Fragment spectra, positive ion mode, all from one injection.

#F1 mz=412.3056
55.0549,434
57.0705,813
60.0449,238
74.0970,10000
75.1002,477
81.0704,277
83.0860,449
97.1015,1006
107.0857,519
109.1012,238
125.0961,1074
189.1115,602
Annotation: Fragments: 125.0961 C8H13O+, 97.1015 C7H13+, 74.0970 C4H12N+. Best ion formula, uncertain: C23H42NO5+. Observed at 6.2 min.

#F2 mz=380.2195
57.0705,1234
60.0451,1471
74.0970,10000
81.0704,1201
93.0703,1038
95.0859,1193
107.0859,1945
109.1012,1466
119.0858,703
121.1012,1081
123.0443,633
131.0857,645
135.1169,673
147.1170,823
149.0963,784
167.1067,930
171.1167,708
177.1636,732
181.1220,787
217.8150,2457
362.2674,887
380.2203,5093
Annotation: C22H31NNaO3+; most likely C22H31NO3 as [M+Na]+. No structure assigned. This ion alone may not settle the call. Observed at 6.1 min.

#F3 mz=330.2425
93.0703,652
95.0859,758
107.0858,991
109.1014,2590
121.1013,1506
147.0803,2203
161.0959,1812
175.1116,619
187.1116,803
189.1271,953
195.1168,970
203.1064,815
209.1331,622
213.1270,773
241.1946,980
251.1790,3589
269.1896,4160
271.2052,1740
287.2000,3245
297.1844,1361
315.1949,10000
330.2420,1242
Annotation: Assigned ions: 269.1896 C19H25O+, 251.1790 C19H23+. Best ion formula, uncertain: C21H32NO2+. Observed at 6.0 min.

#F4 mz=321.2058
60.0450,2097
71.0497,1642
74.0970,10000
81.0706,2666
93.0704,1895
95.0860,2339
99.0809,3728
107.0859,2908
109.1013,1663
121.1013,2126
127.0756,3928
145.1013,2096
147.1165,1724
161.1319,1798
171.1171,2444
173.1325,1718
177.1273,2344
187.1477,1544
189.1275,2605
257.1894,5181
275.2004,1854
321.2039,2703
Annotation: Losses from the precursor: CH2O2 to 275.2004, CH2O2 + H2O to 257.1894. Main product ions: 257.1894 C18H25O+, 127.0756 C7H11O2+, 99.0809 C6H11O+. C19H29O4+; most likely C19H28O4 as [M+H]+. No structure assigned. Observed at 6.2 min.
Possible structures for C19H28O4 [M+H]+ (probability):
  CC1(C(=O)O)CCCC2(C)C3CCC4(O)CC3(CCC12)CC4=O, p=9%
  3-HYDROXY-4-(SUCCIN-2-YL)-CARYOLANE delta-LACTONE, CC12CCC3C(CC3(C)C)C3(C1)OC(=O)CC(C(=O)O)C3CC2, p=3%
  CC1(C(=O)O)CCCC2(C)C3CCC4CC3(CCC12)CC(=O)O4, p=3%
  not listed, p=85%

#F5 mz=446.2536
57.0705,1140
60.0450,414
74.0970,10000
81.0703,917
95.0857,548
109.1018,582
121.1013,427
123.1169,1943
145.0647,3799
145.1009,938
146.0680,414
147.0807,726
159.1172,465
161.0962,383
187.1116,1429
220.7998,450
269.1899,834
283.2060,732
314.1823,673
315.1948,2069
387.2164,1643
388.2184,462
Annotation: Low-mass fragments fit 95.0857 C7H11+, 81.0703 C6H9+. Formula: undetermined. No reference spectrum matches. Observed at 6.1 min.

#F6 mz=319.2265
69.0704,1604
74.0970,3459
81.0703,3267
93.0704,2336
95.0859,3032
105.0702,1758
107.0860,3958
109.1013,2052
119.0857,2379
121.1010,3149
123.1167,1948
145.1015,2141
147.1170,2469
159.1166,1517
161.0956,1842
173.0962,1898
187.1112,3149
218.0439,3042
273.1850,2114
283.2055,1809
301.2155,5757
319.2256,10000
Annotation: Losses from the precursor: H2O to 301.2155, 2 H2O to 283.2055, C2H6O to 273.1850. Peaks explained: 301.2155 C20H29O2+, 187.1112 C13H15O+, 107.0860 C8H11+, 81.0703 C6H9+. C20H31O3+; most likely C20H30O3 as [M+H]+. No structure assigned. Observed at 6.0 min.

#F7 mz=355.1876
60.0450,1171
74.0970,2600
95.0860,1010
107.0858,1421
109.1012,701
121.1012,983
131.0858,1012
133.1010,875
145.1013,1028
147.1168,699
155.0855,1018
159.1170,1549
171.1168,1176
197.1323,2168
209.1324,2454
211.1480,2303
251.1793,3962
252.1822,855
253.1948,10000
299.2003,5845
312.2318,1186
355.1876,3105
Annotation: C20H28NaO4+; most likely C20H28O4 as [M+Na]+. No structure assigned. This scan alone may not settle the call. Observed at 6.0 min.

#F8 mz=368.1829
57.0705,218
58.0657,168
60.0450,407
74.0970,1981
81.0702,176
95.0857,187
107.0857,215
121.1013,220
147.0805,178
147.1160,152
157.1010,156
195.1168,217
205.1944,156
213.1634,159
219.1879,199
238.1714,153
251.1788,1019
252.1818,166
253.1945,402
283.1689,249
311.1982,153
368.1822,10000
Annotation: C20H27NNaO4+; most likely C20H27NO4 as [M+Na]+. No structure assigned. This ion alone may not settle the call. Observed at 6.0 min.

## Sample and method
Source given for the study: environmental samples
Mass spectrometer: Q Exactive HF
Preparation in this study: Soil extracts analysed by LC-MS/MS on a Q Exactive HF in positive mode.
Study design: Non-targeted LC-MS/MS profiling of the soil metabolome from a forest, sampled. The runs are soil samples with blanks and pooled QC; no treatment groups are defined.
Setting: forest
Method: positive mode LC-MS/MS, Q Exactive HF
Material: forest soil
Project: Tuebingen Forest Soil Meta-Metabolome
Repository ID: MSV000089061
